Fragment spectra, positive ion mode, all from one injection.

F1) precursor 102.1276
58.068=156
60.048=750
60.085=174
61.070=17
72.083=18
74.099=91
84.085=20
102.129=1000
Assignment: Tentative composition C6H16N+. Much of the strong signal is not assigned to this ion. Elutes at 451 s.

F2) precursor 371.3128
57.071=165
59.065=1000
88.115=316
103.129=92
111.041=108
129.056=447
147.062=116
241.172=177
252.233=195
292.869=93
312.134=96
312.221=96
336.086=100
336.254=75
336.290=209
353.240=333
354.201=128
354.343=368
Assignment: Tentative composition C22H43O4+. The call may need more than this one scan. Elutes at 1081 s.

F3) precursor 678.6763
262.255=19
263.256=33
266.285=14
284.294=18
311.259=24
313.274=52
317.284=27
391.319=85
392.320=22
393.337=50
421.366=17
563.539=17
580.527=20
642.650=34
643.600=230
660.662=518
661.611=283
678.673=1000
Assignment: C44H88NO3+; most likely C44H87NO3 as [M+H]+. No structure assigned. Elutes at 542 s.

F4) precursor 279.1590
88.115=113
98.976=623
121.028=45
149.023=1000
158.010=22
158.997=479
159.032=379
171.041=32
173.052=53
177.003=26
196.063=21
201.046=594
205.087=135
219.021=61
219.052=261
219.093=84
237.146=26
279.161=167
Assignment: Likely calcium adduct ion: CaC10H27N2O4+. Estimated probability 0.73. Elutes at 475 s.

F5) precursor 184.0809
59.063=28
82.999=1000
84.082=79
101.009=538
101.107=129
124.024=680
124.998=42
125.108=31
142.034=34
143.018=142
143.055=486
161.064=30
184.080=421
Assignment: Fragments with one fitting formula: 84.082 C5H10N+. Formula: undetermined. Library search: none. Elutes at 1096 s.

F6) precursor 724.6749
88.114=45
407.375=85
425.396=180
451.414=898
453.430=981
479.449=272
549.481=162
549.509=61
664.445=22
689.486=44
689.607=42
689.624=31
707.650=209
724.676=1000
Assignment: Neutral losses: NH3 to 707.650. Formula candidates: C45H90NO5+ (score 0.38, explains 61%). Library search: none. Elutes at 593 s.

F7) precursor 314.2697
81.073=71
88.113=77
91.055=107 "C7H7+"
95.086=73 "C7H11+"
135.083=74
149.023=103
149.095=71 "C10H13O+"
150.027=122
153.091=59 "C9H13O2+"
181.120=71
219.211=58 "C16H27+ (loss of C2H9NO3)"
243.210=167 "C18H27+ (loss of H9NO3)"
261.219=264 "C18H29O+ (loss of 2 H2O + NH3)"
279.231=1000 "C18H31O2+ (loss of H2O + NH3)"
297.169=64
297.203=77
297.240=676 "C18H33O3+ (loss of NH3)"
314.270=533 "C18H36NO3+ (precursor)"
Assignment: C18H36NO3+; most likely C18H32O3 as [M+NH4]+. No structure assigned. Estimated probability 0.83. Elutes at 1101 s.

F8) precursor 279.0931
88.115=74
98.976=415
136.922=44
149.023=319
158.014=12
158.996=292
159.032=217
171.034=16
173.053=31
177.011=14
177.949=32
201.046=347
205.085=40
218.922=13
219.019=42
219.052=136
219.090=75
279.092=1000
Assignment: Ion formula C18H16OP+; adduct and structure open. Much of the strong signal is not assigned to this ion. Elutes at 1075 s.

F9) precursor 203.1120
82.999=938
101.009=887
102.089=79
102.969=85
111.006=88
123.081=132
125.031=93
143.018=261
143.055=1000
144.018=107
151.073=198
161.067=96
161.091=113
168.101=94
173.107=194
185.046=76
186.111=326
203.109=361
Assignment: Fragments with one fitting formula: 161.091 C6H13N2O3+. Formula: undetermined. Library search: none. Elutes at 1080 s.

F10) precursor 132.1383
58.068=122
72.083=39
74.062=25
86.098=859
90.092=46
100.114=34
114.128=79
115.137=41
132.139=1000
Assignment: Ion formula C7H18NO+; adduct and structure open. A better scan would help confirm this. Elutes at 462 s.

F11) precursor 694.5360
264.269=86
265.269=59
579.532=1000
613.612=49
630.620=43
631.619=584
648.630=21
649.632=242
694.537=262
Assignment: Likely inorganic or metal-containing ion. Estimated probability 0.80. Elutes at 504 s.

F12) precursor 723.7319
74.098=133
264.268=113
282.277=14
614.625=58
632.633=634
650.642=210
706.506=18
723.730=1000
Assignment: Formula candidates: C46H95N2O3+ (score 0.13, explains 35%). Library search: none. Elutes at 533 s.

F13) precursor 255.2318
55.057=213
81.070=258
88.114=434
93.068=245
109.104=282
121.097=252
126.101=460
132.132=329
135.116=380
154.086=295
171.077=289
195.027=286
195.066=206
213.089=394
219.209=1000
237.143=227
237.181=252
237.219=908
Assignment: Fragments with one fitting formula: 81.070 C6H9+. Formula: undetermined. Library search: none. Elutes at 1101 s.

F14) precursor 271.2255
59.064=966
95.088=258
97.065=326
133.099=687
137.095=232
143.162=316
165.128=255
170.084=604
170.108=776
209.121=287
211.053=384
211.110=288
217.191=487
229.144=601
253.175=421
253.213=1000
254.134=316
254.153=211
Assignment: Tentative composition C16H31O3+. Elutes at 1074 s.

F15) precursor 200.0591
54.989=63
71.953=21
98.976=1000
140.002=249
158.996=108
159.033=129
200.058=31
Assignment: Likely calcium adduct ion: CaC7H14NO3+. Estimated probability 0.58. Elutes at 1100 s.

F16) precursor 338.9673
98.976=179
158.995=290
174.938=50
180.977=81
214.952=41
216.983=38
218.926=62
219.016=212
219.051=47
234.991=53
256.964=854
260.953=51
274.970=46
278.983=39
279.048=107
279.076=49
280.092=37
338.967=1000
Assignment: Likely inorganic or metal-containing ion. Estimated probability 0.80. Elutes at 1089 s.

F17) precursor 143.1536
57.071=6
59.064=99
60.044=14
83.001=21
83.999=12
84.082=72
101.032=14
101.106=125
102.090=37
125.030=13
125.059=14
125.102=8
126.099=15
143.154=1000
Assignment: Tentative composition C8H19N2+. The call may need more than this one scan. Elutes at 1079 s.

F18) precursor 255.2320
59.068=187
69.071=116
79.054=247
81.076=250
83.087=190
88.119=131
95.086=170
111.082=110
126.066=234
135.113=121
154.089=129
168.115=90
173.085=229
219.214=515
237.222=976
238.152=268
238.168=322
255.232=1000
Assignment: C16H31O2+; most likely C16H30O2 as [M+H]+. No structure assigned. Elutes at 1074 s.

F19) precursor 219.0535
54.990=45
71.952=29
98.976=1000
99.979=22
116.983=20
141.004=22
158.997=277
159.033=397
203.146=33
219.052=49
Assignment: Likely metal adduct ion. Estimated probability 0.60. Elutes at 1090 s.

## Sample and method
Sample origin: Homo sapiens
Genotype: scrambled shRNA control
Material: cultured cells
Strain: GSC 8-11
Study: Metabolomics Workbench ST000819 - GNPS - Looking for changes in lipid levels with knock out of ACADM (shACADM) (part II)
